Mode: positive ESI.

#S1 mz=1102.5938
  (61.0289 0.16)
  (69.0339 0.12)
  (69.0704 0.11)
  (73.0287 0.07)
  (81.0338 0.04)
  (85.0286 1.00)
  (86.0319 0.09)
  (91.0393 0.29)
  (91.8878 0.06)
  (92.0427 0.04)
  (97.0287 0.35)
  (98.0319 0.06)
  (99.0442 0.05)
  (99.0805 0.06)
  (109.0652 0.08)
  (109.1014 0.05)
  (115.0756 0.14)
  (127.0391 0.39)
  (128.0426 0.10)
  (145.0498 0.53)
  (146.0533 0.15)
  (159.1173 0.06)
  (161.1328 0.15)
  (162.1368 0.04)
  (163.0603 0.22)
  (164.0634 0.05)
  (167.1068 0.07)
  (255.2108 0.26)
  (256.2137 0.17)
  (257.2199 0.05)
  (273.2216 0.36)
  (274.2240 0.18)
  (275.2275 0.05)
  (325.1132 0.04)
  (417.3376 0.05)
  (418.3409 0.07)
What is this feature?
[M+NH4]+ of C51H86O24; a weak lead is CC(CCC1(O)OC2CC3C4CCC5CC(OC6OC(CO)C(O)C(O)C6OC6OC(CO)C(OC7OC(CO)C(O)C(O)C7O)C(O)C6O)CCC5(C)C4CCC3(C)C2C1C)COC1OC(CO)C(O)C(O)C1O or something close to it. What was isolated is the M+2 isotope of that ion. RT 7.5 min.

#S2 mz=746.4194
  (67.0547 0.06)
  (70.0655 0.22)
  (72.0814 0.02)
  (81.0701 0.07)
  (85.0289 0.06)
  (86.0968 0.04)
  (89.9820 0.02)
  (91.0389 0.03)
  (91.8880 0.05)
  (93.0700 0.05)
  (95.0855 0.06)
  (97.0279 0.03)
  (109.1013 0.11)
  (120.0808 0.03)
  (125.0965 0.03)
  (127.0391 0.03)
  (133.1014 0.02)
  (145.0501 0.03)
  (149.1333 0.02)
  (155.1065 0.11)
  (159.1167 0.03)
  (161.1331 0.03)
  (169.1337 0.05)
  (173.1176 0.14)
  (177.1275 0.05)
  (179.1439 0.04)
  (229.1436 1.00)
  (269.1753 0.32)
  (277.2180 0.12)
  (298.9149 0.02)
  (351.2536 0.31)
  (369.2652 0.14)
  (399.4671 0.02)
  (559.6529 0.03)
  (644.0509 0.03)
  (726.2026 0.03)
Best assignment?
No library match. Formula: undetermined. Small ions: 173.1176 C9H17O3+, 155.1065 C9H15O2+, 70.0655 C4H8N+. Often a marker: 70.0655 (proline immonium); isomers are possible. RT 7.5 min.

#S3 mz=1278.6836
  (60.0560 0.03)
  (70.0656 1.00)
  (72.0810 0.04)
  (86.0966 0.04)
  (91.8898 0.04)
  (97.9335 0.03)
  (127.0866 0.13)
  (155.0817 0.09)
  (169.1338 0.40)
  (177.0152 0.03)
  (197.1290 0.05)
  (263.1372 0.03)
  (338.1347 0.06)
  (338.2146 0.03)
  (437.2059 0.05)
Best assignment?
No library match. Formula: undetermined. Small ions: 169.1338 C9H17N2O+, 127.0866 C6H11N2O+, 70.0656 C4H8N+. Often a marker: 70.0656 (proline immonium); isomers are possible. RT 6.7 min.

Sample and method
Source given for the study: 818|Bacteroides thetaiotaomicron
Mass spectrometer: Q Exactive
Study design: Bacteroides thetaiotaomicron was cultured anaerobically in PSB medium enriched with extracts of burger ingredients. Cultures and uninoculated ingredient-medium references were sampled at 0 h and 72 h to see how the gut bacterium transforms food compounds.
Time: 0 h
Method: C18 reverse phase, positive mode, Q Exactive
Treatment: Burger extract
Medium: PSB
Extract: C18 SPE, methanol-water (1:1)
Dataset: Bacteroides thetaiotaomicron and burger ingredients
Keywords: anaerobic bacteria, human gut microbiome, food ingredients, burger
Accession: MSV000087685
